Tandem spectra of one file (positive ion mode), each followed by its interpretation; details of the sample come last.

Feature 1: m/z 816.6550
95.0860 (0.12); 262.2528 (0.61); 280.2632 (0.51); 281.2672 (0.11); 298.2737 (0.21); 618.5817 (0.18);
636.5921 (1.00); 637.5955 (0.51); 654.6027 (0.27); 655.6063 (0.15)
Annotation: Best ion formula, uncertain: C46H90NO10+. A better scan would help confirm this. Retention time: 6.0 min.

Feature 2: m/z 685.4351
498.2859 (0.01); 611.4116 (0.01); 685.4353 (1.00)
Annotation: Best ion formula, uncertain: C42H63NaO4P+. Another ion of the same compound would help confirm this. Retention time: 6.0 min.

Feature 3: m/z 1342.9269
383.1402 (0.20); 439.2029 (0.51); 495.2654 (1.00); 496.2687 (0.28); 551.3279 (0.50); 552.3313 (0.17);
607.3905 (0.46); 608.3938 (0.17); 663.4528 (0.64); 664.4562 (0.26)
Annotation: Best ion formula, uncertain: C84H130NO8P2+. Another ion of the same compound would help confirm this. Much of the strong signal is not assigned to this ion. Retention time: 6.0 min.

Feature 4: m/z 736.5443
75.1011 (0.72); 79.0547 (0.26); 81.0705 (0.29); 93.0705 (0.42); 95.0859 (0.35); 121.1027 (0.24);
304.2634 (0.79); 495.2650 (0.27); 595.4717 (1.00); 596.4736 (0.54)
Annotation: Small ions: 95.0859 C7H11+, 93.0705 C7H9+, 81.0705 C6H9+, 79.0547 C6H7+. Retention time: 6.0 min.

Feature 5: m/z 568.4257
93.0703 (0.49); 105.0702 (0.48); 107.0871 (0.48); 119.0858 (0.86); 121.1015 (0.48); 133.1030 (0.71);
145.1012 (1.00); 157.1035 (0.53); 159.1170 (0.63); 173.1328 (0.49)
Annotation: Small ions: 173.1328 C13H17+, 159.1170 C12H15+, 145.1012 C11H13+, 121.1015 C9H13+, 119.0858 C9H11+, 105.0702 C8H9+, 93.0703 C7H9+. Retention time: 6.0 min.

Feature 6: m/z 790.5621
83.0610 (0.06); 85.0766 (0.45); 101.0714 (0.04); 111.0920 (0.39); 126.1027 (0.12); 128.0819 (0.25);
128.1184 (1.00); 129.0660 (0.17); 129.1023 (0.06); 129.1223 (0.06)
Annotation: Best ion formula, uncertain: C42H81NO10P+. A better scan would help confirm this. Retention time: 6.0 min.

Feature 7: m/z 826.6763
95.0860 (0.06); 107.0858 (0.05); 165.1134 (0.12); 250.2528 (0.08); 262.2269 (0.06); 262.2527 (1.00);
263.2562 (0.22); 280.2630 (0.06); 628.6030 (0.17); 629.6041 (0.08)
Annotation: Small ions: 107.0858 C8H11+, 95.0860 C7H11+. Retention time: 6.1 min.

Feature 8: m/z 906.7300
81.0705 (0.87) C6H9+; 93.0703 (1.00) C7H9+; 95.0860 (0.64) C7H11+; 107.0858 (0.54) C8H11+; 119.0859 (0.58) C9H11+; 121.1029 (0.53);
133.1013 (0.61) C10H13+; 135.1171 (0.57) C10H15+; 145.1030 (0.59); 259.2057 (0.86) C18H27O+
Annotation: Best ion formula, uncertain: C54H101NO7P+. This spectrum alone may not be enough to confirm it. Retention time: 6.1 min.

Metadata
Species: Zea mays
MS platform: Q-Exactive
Sample: health: healthy; method: Q-Exactive LC-MS/MS
Data set: 3D-Maize I
Tags: Maize, Metabolomics, LC-MS/MS
